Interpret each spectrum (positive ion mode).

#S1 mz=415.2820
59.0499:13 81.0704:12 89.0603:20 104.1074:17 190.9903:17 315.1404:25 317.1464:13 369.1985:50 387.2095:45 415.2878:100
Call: Small ions: 104.1074 C5H14NO+, 89.0603 C4H9O2+, 81.0704 C6H9+. Possible markers: 104.1074 (choline), 89.0603 (polyethylene glycol unit). Formula: undetermined. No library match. RT 29.1 min.

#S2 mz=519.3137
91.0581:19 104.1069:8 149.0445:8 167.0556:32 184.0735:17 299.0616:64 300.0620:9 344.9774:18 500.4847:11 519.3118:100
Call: Reads as siloxane background ion. A better scan would help confirm this. (p = 0.93). RT 29.5 min.

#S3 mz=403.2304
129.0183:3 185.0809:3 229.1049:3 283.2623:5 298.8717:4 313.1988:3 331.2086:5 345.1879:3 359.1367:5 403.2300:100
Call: Formula: undetermined. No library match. RT 29.7 min.

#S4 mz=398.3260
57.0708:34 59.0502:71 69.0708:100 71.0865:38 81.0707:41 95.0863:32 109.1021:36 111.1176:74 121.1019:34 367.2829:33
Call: A weak lead: MG 20:3, C23H40O4, [M+NH4]+. (p = 0.67). RT 29.9 min.
Peak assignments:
  m/z 121.1019 C9H13+
  m/z 111.1176 C8H15+
  m/z 109.1021 C8H13+
  m/z 95.0863 C7H11+
  m/z 81.0707 C6H9+
  m/z 71.0865 C5H11+
  m/z 69.0708 C5H9+
  m/z 59.0502 C3H7O+
  m/z 57.0708 C4H9+

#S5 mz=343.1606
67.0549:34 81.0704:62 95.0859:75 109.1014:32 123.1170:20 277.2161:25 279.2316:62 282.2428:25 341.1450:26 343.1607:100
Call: Small ions: 123.1170 C9H15+, 109.1014 C8H13+, 95.0859 C7H11+, 81.0704 C6H9+, 67.0549 C5H7+. Formula: undetermined. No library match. RT 29.9 min.

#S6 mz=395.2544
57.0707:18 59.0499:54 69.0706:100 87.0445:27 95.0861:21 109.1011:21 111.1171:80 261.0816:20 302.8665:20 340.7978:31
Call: Small ions: 111.1171 C8H15+, 109.1011 C8H13+, 95.0861 C7H11+, 87.0445 C4H7O2+, 69.0706 C5H9+, 59.0499 C3H7O+. Tentative formulas, best first: C21H35N2O5+ (score 0.24, explains 61%); C19H40O6P+ (score 0.09, explains 61%). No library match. RT 29.9 min.

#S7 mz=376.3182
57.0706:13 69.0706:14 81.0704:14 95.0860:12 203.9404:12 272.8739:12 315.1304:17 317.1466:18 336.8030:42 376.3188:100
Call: Small ions: 95.0860 C7H11+, 81.0704 C6H9+, 69.0706 C5H9+, 57.0706 C4H9+. Formula: undetermined. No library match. RT 28.5 min.

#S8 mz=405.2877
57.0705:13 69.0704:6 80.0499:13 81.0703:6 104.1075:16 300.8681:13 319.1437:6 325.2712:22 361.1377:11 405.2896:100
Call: Small ions: 104.1075 C5H14NO+, 81.0703 C6H9+, 80.0499 C5H6N+, 69.0704 C5H9+, 57.0705 C4H9+. Possible markers: 104.1075 (choline). Formula: undetermined. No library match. RT 28.8 min.

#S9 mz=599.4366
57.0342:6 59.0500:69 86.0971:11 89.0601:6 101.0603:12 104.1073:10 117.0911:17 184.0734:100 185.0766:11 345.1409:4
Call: Small ions: 117.0911 C6H13O2+, 104.1073 C5H14NO+, 101.0603 C5H9O2+, 89.0601 C4H9O2+, 86.0971 C5H12N+, 57.0342 C3H5O+. Formula: undetermined. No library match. RT 29.3 min.

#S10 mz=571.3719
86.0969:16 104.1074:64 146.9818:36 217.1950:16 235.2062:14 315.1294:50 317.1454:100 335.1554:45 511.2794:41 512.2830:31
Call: Small ions: 104.1074 C5H14NO+, 86.0969 C5H12N+. Possible markers: 104.1074 (choline). Formula: undetermined. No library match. RT 28.5 min.

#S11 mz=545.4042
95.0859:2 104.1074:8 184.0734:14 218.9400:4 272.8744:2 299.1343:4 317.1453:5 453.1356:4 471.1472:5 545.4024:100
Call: Small ions: 104.1074 C5H14NO+, 95.0859 C7H11+. Possible markers: 104.1074 (choline). Formula: undetermined. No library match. RT 29.9 min.

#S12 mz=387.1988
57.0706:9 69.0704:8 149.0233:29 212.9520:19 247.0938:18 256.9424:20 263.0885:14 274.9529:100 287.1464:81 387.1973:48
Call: Small ions: 69.0704 C5H9+, 57.0706 C4H9+. Formula: undetermined. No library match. RT 29.4 min.

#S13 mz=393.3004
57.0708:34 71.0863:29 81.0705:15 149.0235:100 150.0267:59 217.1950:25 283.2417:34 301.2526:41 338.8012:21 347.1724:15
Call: Tentative composition C24H41O4+. (p = 0.86). RT 29.1 min.
Possible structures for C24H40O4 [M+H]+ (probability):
  Hyodeoxycholic acid, CC(CCC(=O)O)C1CCC2C3CC(O)C4CC(O)CCC4(C)C3CCC12C, p=7%
  ChenoDeoxyCholic acid, CC(CCC(=O)O)C1CCC2C3C(O)CC4CC(O)CCC4(C)C3CCC12C, p=3%
  not listed, p=90%
Peak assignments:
  m/z 301.2526 C21H33O+ (loss of C3H8O3)
  m/z 217.1950 C16H25+
  m/z 149.0235 C8H5O3+
  m/z 81.0705 C6H9+
  m/z 71.0863 C5H11+
  m/z 57.0708 C4H9+

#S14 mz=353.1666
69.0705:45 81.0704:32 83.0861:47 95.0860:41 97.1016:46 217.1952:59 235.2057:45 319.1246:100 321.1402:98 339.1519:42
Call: Small ions: 97.1016 C7H13+, 95.0860 C7H11+, 83.0861 C6H11+, 81.0704 C6H9+, 69.0705 C5H9+. Formula: undetermined. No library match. RT 28.9 min.

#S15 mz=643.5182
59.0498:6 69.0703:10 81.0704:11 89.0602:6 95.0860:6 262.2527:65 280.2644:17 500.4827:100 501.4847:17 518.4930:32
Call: [M+H]+ of C36H71N2O5P; a weak lead is CCCCCCCCCC=CCCC=CC(O)C(COP(=O)(O)CCN)NC(=O)CCCCCCCCCCCCCCC or something close to it. Likely class: Sphingolipids. (p = 0.52). RT 29.9 min.
Possible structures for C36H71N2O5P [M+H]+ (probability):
  CCCCCCCCCC=CCCC=CC(O)C(COP(=O)(O)CCN)NC(=O)CCCCCCCCCCCCCCC, p=37%
  not listed, p=63%
Peak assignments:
  m/z 518.4930 C34H64NO2+
  m/z 500.4827 C34H62NO+
  m/z 280.2644 C18H34NO+
  m/z 262.2527 C18H32N+
  m/z 95.0860 C7H11+
  m/z 81.0704 C6H9+
  m/z 69.0703 C5H9+
  m/z 59.0498 C3H7O+

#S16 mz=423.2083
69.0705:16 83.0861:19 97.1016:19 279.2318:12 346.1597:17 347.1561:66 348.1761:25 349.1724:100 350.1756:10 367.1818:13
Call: Small ions: 97.1016 C7H13+, 83.0861 C6H11+, 69.0705 C5H9+. Formula: undetermined. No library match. RT 30.0 min.

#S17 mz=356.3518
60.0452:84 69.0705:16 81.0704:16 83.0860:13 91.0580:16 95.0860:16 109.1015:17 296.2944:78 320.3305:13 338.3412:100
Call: Likely formula C22H45NO2 ([M+H]+, ion C22H46NO2+). RT 28.5 min.

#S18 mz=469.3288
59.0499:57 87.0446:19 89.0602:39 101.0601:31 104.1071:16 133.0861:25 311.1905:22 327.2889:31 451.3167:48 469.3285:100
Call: Tentative composition C28H46NaO4+. The call may need more than this one scan. (p = 0.64). RT 29.4 min.
Peak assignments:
  m/z 469.3285 precursor
  m/z 101.0601 C5H9O2+
  m/z 87.0446 C4H7O2+
  m/z 59.0499 C3H7O+

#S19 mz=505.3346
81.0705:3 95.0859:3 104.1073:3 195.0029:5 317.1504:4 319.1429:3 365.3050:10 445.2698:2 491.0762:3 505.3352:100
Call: Small ions: 104.1073 C5H14NO+, 95.0859 C7H11+, 81.0705 C6H9+. Possible markers: 104.1073 (choline). Formula: undetermined. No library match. RT 29.5 min.

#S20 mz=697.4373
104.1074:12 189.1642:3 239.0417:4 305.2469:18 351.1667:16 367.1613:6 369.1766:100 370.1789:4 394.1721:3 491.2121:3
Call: Small ions: 104.1074 C5H14NO+. Tentative formulas, best first: C35H61N4O10+ (score 0.22, explains 83%). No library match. RT 28.9 min.

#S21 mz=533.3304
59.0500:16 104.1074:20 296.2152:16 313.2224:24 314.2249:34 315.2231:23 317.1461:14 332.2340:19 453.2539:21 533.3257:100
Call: Small ions: 104.1074 C5H14NO+. Possible markers: 104.1074 (choline). Formula: undetermined. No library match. RT 28.3 min.

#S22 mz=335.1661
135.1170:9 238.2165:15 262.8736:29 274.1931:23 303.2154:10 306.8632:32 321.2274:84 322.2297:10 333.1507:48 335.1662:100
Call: Small ions: 135.1170 C10H15+. Formula: undetermined. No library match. RT 29.9 min.

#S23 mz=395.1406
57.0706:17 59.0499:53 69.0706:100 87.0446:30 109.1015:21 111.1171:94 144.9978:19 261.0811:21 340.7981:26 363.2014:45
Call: Small ions: 111.1171 C8H15+, 109.1015 C8H13+, 87.0446 C4H7O2+, 69.0706 C5H9+, 57.0706 C4H9+. Formula: undetermined. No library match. RT 29.0 min.

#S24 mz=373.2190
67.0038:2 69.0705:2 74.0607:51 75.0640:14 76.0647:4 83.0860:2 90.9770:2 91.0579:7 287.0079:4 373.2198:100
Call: Small ions: 74.0607 C3H8NO+. Formula: undetermined. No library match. RT 29.7 min.

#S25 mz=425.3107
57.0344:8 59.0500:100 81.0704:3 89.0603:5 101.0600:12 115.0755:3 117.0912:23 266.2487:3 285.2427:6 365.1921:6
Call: [M+H]+ of C21H44O8, probably PPG (7), CC(O)COC(C)COC(C)COC(C)COC(C)COC(C)COC(C)CO. Likely class: Organooxygen compounds. (p = 0.71). RT 29.7 min.
Possible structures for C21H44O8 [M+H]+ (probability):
  PPG (7), CC(O)COC(C)COC(C)COC(C)COC(C)COC(C)COC(C)CO, p=71%
  not listed, p=29%
Peak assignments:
  m/z 117.0912 C6H13O2+
  m/z 101.0600 C5H9O2+
  m/z 89.0603 C4H9O2+
  m/z 59.0500 C3H7O+
  m/z 57.0344 C3H5O+

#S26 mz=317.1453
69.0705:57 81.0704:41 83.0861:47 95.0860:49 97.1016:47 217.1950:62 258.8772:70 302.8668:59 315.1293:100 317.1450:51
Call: Small ions: 97.1016 C7H13+, 95.0860 C7H11+, 83.0861 C6H11+, 81.0704 C6H9+, 69.0705 C5H9+. Formula: undetermined. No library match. RT 29.2 min.

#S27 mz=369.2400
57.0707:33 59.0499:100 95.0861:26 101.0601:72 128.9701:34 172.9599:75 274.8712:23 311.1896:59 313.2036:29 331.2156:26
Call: Small ions: 101.0601 C5H9O2+, 95.0861 C7H11+, 59.0499 C3H7O+. Formula: undetermined. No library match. RT 28.5 min.

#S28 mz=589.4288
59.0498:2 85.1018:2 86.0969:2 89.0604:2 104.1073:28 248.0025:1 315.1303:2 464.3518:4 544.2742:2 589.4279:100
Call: Tentative composition C30H62NaO9+. Another ion of the same compound would help confirm this. RT 28.4 min.

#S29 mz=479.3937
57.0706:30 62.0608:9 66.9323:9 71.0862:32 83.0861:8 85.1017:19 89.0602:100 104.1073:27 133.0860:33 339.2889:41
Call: [M+H]+ of C26H54O7; a weak lead is 3,6,9,12,15,18-Hexaoxadotriacontan-1-ol, CCCCCCCCCCCCCCOCCOCCOCCOCCOCCOCCO or something close to it. Likely class: Organooxygen compounds. (p = 0.62). RT 30.0 min.
Possible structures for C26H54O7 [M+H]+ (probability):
  3,6,9,12,15,18-Hexaoxadotriacontan-1-ol, CCCCCCCCCCCCCCOCCOCCOCCOCCOCCOCCO, p=62%
  not listed, p=38%
Peak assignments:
  m/z 85.1017 C6H13+
  m/z 83.0861 C6H11+
  m/z 71.0862 C5H11+
  m/z 57.0706 C4H9+

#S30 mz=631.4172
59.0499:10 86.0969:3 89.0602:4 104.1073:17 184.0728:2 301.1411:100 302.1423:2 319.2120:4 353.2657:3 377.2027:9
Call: Small ions: 104.1073 C5H14NO+, 59.0499 C3H7O+. Possible markers: 104.1073 (choline). Formula: undetermined. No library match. RT 28.5 min.

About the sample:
Organism: Bathymodiolus azoricus
Instrument: Q Exactive
Preparation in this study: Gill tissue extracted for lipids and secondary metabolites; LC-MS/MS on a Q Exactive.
Material: gill tissue
Title: Bathymodiolus comp
MassIVE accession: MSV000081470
